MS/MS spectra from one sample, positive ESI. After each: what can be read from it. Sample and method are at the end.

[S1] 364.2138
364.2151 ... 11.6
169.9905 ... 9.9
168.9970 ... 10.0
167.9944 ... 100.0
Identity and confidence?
C21H34NS2+; most likely C21H33NS2 as [M+H]+. No structure assigned. RT 10.8 min.
Candidates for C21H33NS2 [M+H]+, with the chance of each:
- CCCCCCCCCCCCCCSc1nc2ccccc2s1 (in silico) (20%)
- something else (80%)
Peaks:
- m/z 167.9944 C7H6NS2+ (loss of C14H28)
- m/z 364.2151 precursor

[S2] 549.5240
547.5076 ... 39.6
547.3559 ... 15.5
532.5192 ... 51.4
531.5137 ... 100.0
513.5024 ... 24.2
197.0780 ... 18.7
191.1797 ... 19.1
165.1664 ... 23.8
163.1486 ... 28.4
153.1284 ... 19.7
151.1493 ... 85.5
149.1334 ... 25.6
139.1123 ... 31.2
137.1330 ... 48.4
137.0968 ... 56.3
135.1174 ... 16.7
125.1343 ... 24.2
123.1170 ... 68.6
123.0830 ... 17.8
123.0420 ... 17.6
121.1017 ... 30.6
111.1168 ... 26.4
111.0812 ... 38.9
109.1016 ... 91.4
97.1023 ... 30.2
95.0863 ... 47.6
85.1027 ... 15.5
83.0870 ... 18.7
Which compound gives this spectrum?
By mass alone: 163.1486 C12H19+, 151.1493 C11H19+, 149.1334 C11H17+, 137.1330 C10H17+, 135.1174 C10H15+, 125.1343 C9H17+, 123.1170 C9H15+, 121.1017 C9H13+, 111.1168 C8H15+, 109.1016 C8H13+, 97.1023 C7H13+, 95.0863 C7H11+, 85.1027 C6H13+, 83.0870 C6H11+. No confident formula. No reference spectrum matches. RT 10.9 min.

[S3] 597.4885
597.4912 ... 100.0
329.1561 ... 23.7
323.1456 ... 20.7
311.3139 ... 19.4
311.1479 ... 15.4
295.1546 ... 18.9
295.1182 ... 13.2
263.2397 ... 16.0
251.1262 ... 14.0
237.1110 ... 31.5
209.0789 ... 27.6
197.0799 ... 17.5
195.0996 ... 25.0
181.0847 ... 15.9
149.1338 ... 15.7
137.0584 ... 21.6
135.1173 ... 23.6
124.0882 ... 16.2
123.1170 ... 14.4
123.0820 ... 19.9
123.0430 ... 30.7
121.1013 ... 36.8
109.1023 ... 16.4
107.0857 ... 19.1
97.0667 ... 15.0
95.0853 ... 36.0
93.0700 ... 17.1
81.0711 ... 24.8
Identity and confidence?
Best ion formula, uncertain: C39H65O4+. This ion alone may not settle the call. RT 11.0 min.

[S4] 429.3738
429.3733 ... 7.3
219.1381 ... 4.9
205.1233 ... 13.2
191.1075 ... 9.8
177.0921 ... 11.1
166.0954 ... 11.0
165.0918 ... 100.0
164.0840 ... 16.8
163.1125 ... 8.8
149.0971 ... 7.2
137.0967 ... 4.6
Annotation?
C29H49O2+; most likely C29H48O2 as [M+H]+. No structure assigned. Class: Prenol lipids. RT 11.0 min.
Candidates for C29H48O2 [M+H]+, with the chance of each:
- C=C(C)CCCC(C)CCCC(C)CCCC1(C)CCc2c(C)c(O)c(C)c(C)c2O1 (30%)
- C=C(C)C(CCC(C)CCCC(C)C)CCC1(C)CCc2c(C)c(O)c(C)c(C)c2O1 (3%)
- something else (67%)
Peaks:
- m/z 137.0967 C9H13O+
- m/z 149.0971 C10H13O+
- m/z 163.1125 C11H15O+
- m/z 164.0840 C10H12O2+•
- m/z 165.0918 C10H13O2+
- m/z 177.0921 C11H13O2+
- m/z 191.1075 C12H15O2+
- m/z 205.1233 C13H17O2+
- m/z 429.3733 precursor

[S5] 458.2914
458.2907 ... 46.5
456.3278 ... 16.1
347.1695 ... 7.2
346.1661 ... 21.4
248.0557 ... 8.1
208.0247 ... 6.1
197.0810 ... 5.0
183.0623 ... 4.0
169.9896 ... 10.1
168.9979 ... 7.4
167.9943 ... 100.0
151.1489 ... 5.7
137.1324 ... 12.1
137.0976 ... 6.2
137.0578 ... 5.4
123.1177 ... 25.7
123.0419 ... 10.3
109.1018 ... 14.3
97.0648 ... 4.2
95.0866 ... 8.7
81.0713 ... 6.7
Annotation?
Best ion formula, uncertain: C27H40NO5+. This spectrum alone may not be enough to confirm it. RT 11.3 min.
Peaks:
- m/z 81.0713 C6H9+
- m/z 95.0866 C7H11+
- m/z 97.0648 C6H9O+
- m/z 109.1018 C8H13+
- m/z 123.1177 C9H15+
- m/z 137.0976 C9H13O+
- m/z 151.1489 C11H19+
- m/z 197.0810 C10H13O4+
- m/z 208.0247 C9H6NO5+
- m/z 248.0557 C12H10NO5+
- m/z 346.1661 C19H24NO5+ (loss of C8H16)
- m/z 458.2907 precursor

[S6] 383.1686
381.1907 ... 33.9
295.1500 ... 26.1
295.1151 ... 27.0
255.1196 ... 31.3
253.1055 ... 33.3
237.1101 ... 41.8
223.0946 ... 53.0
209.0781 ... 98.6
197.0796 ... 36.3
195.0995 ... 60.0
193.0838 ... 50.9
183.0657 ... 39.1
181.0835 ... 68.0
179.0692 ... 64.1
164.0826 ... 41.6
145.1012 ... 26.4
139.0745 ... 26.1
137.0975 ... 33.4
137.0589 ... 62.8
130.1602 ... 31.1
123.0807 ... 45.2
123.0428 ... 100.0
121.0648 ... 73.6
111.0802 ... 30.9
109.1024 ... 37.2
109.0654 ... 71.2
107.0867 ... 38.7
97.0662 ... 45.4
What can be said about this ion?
Best ion formula, uncertain: C19H27O8+. This spectrum alone may not be enough to confirm it. RT 10.7 min.

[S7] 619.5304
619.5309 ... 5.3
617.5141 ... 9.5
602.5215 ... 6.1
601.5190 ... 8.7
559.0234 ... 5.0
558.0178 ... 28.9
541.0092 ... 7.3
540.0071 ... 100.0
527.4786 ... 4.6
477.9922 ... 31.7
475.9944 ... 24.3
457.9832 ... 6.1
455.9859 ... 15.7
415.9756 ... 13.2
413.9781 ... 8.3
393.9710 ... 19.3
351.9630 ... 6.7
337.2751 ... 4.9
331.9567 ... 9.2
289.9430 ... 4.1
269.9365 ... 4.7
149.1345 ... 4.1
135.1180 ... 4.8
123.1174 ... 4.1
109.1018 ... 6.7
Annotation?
Best ion formula, uncertain: C39H71O5+. Much of the strong signal is not assigned to this ion. RT 10.9 min.

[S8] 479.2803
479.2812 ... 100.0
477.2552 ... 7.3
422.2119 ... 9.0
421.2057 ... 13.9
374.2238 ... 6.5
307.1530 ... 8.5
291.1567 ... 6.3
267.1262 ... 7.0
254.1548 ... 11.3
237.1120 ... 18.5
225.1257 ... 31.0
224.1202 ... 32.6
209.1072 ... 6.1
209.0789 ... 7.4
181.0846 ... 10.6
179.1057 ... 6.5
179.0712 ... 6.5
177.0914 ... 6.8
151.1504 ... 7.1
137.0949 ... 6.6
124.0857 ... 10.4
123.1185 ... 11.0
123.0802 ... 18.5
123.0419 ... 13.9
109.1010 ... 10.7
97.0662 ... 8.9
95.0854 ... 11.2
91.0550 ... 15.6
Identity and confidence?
By mass alone: 123.1185 C9H15+, 97.0662 C6H9O+, 95.0854 C7H11+, 91.0550 C7H7+. Often a marker: 91.0550 (benzyl or tropylium); isomers are possible. No confident formula. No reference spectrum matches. RT 11.0 min.

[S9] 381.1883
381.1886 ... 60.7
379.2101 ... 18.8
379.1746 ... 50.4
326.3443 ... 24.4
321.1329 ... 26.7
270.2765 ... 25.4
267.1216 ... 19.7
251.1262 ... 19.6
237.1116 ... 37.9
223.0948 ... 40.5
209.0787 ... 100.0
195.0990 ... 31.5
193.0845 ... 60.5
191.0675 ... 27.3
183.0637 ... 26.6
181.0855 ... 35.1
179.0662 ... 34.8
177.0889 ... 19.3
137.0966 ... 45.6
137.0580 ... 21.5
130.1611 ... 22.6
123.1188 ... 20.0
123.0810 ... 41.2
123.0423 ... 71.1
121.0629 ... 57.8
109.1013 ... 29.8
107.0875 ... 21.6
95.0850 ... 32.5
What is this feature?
By mass alone: 109.1013 C8H13+. No confident formula. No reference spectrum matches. RT 10.8 min.

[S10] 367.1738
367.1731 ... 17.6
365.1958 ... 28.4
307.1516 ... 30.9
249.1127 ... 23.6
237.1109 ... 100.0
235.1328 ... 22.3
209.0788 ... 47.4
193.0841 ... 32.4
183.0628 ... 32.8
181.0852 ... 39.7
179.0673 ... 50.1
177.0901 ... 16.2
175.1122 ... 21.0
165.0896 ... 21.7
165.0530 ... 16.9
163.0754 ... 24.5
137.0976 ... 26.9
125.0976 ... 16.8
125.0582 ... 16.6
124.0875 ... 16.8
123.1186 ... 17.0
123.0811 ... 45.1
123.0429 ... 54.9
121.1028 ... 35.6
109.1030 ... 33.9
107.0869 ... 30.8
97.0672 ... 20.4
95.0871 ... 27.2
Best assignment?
Best ion formula, uncertain: C17H28NaO7+. This spectrum alone may not be enough to confirm it. RT 11.2 min.
Peaks:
- m/z 95.0871 C7H11+
- m/z 107.0869 C8H11+
- m/z 121.1028 C9H13+
- m/z 123.0811 C8H11O+
- m/z 123.1186 C9H15+
- m/z 125.0582 C5H10NaO2+
- m/z 125.0976 C8H13O+
- m/z 137.0976 C9H13O+
- m/z 165.0530 C7H10NaO3+
- m/z 165.0896 C8H14NaO2+
- m/z 175.1122 C12H15O+ (loss of C5H13NaO6)
- m/z 177.0901 C9H14NaO2+ (loss of C8H14O5)
- m/z 181.0852 C8H14NaO3+ (loss of C9H14O4)
- m/z 193.0841 C9H14NaO3+ (loss of C8H14O4)
- m/z 235.1328 C12H20NaO3+ (loss of C5H8O4)
- m/z 367.1731 precursor

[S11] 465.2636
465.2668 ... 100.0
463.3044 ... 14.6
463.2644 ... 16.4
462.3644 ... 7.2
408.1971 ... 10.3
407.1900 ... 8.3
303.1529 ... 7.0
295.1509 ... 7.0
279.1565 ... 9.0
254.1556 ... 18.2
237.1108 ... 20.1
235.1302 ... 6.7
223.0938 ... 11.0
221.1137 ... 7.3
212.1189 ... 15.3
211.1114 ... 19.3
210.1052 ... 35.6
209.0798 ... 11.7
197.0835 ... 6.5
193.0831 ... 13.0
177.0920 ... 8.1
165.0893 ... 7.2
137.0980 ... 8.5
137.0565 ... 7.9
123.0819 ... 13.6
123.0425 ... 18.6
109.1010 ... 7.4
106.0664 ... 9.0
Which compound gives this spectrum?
By mass alone: 137.0980 C9H13O+, 123.0819 C8H11O+, 106.0664 C7H8N+. No confident formula. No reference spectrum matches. RT 10.7 min.

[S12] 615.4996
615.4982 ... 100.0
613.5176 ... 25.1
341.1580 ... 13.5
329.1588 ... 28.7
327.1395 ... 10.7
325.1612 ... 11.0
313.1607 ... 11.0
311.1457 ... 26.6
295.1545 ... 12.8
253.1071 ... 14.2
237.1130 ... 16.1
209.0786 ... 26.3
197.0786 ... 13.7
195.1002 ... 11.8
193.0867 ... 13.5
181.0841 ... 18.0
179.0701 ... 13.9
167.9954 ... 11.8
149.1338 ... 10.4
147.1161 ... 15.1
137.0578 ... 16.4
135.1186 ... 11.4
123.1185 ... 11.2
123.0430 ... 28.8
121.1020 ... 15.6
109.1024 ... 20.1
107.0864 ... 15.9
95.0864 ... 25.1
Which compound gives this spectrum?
Best ion formula, uncertain: C39H67O5+. A better scan would help confirm this. RT 10.7 min.

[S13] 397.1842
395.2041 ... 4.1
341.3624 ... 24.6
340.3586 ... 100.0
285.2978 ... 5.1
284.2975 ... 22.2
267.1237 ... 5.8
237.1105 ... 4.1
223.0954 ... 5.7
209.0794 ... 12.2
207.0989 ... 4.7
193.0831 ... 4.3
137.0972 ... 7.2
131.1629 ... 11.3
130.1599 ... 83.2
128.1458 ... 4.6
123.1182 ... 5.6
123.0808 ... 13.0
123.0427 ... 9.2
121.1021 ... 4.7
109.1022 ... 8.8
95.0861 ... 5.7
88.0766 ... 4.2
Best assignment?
Best ion formula, uncertain: C18H30NaO8+. This spectrum alone may not be enough to confirm it. RT 11.0 min.

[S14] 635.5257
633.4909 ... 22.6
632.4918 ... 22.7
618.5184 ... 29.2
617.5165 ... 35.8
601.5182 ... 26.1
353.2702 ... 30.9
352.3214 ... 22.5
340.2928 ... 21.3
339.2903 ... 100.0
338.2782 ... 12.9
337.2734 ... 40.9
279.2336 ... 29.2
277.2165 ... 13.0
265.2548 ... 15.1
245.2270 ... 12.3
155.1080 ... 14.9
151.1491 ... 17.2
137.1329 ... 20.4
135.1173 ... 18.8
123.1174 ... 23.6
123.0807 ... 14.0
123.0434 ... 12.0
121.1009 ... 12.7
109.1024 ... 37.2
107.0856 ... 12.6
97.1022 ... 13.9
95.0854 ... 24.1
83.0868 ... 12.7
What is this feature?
Best ion formula, uncertain: C39H71O6+. RT 10.9 min.
Peaks:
- m/z 83.0868 C6H11+
- m/z 95.0854 C7H11+
- m/z 97.1022 C7H13+
- m/z 107.0856 C8H11+
- m/z 109.1024 C8H13+
- m/z 123.0807 C8H11O+
- m/z 123.1174 C9H15+
- m/z 135.1173 C10H15+
- m/z 137.1329 C10H17+
- m/z 151.1491 C11H19+
- m/z 155.1080 C9H15O2+
- m/z 245.2270 C18H29+
- m/z 265.2548 C18H33O+
- m/z 277.2165 C18H29O2+
- m/z 279.2336 C18H31O2+
- m/z 339.2903 C21H39O3+
- m/z 353.2702 C21H37O4+
- m/z 617.5165 C39H69O5+ (loss of H2O)

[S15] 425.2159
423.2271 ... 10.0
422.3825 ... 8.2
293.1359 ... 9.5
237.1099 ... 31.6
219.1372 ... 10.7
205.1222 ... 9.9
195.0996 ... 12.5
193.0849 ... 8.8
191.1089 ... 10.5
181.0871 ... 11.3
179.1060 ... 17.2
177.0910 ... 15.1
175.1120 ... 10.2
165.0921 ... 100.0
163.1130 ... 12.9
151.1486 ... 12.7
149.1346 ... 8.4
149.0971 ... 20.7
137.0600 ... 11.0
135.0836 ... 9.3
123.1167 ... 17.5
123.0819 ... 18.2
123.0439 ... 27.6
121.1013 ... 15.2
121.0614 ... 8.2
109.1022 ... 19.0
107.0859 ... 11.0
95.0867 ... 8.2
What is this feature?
C20H34NaO8+; most likely C20H34O8 as [M+Na]+. No structure assigned. A better scan would help confirm this. RT 10.9 min.
Peaks:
- m/z 95.0867 C7H11+
- m/z 107.0859 C8H11+
- m/z 109.1022 C8H13+
- m/z 121.1013 C9H13+
- m/z 123.0819 C8H11O+
- m/z 123.1167 C9H15+
- m/z 137.0600 C8H9O2+
- m/z 149.0971 C10H13O+
- m/z 151.1486 C11H19+
- m/z 163.1130 C11H15O+
- m/z 165.0921 C10H13O2+
- m/z 175.1120 C12H15O+
- m/z 179.1060 C9H16NaO2+
- m/z 181.0871 C10H13O3+
- m/z 191.1089 C12H15O2+
- m/z 193.0849 C9H14NaO3+
- m/z 195.0996 C9H16NaO3+
- m/z 205.1222 C11H18NaO2+
- m/z 219.1372 C12H20NaO2+

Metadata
Source given for the study: food metagenome
Instrument: maXis
Material: food and beverage
Extract: ethanol
Method: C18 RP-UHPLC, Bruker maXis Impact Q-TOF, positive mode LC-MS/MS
Dataset: Global Foodomics dataset 3500
